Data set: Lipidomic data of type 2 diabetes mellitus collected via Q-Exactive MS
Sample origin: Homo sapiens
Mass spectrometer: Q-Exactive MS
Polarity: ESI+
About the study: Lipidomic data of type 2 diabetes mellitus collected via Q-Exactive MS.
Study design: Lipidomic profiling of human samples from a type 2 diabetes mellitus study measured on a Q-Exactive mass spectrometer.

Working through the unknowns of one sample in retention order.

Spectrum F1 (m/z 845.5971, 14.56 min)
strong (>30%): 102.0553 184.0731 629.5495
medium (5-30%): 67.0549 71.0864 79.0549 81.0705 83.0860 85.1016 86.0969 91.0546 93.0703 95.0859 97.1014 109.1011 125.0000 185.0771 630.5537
By mass alone: 109.1011 C8H13+, 102.0553 C4H8NO2+, 97.1014 C7H13+, 95.0859 C7H11+, 93.0703 C7H9+, 91.0546 C7H7+, 86.0969 C5H12N+, 85.1016 C6H13+, 83.0860 C6H11+, 81.0705 C6H9+, 79.0549 C6H7+, 67.0549 C5H7+. No confident formula. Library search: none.

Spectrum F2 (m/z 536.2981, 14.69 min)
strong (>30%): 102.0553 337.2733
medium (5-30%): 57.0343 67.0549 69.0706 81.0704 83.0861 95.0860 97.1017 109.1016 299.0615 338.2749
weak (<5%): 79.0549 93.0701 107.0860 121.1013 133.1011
By mass alone: 109.1016 C8H13+, 102.0553 C4H8NO2+, 97.1017 C7H13+, 95.0860 C7H11+, 83.0861 C6H11+, 81.0704 C6H9+, 69.0706 C5H9+, 67.0549 C5H7+. No confident formula. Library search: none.

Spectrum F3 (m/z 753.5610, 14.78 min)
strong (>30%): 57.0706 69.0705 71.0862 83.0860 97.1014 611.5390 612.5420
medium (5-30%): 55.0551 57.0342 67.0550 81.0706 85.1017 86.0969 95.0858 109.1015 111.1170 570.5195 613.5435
Ion formula probably C43H79NO7P+. What was isolated is the M+1 isotope of that ion.

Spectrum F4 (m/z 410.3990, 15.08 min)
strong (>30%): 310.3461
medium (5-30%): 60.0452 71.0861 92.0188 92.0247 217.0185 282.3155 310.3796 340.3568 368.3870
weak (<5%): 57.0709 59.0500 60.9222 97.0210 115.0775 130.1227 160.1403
By mass alone: 92.0247 C4H2N3+, 71.0861 C5H11+. No confident formula. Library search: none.

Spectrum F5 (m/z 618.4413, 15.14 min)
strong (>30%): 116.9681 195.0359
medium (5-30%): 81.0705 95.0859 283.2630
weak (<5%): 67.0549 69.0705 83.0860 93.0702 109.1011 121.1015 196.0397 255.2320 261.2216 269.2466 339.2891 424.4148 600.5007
By mass alone: 95.0859 C7H11+, 81.0705 C6H9+. No confident formula. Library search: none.

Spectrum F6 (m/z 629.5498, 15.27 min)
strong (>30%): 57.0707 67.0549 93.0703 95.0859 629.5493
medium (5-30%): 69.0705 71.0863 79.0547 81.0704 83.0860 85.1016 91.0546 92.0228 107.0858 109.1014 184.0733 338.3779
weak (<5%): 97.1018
By mass alone: 109.1014 C8H13+, 107.0858 C8H11+, 97.1018 C7H13+, 95.0859 C7H11+, 93.0703 C7H9+, 91.0546 C7H7+, 85.1016 C6H13+, 83.0860 C6H11+, 81.0704 C6H9+, 79.0547 C6H7+, 69.0705 C5H9+, 67.0549 C5H7+. Often a marker: 91.0546 (benzyl or tropylium); isomers are possible. No confident formula. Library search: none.

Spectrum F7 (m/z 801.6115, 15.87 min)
strong (>30%): 184.0730 [C5H15NO4P+]
medium (5-30%): 86.0969 [C5H12N+] 124.9997 [C2H6O4P+] 128.0705 [C6H10NO2+] 185.0766
weak (<5%): 60.0815 503.3241
Ion formula probably C44H86N2O8P+. This ion alone may not settle the call.

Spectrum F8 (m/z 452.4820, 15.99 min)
strong (>30%): 452.4827 [C30H62NO+ (precursor)]
medium (5-30%): 172.1692 [C10H22NO+]
weak (<5%): 57.0707 [C4H9+] 71.0861 [C5H11+] 85.1017 [C6H13+] 89.0602 92.0209 102.0916 [C5H12NO+] 154.1587 [C10H20N+] 155.0701 163.1337 282.3149 312.3623 [C21H46N+] 366.4089 410.4397
Ion formula probably C30H62NO+.
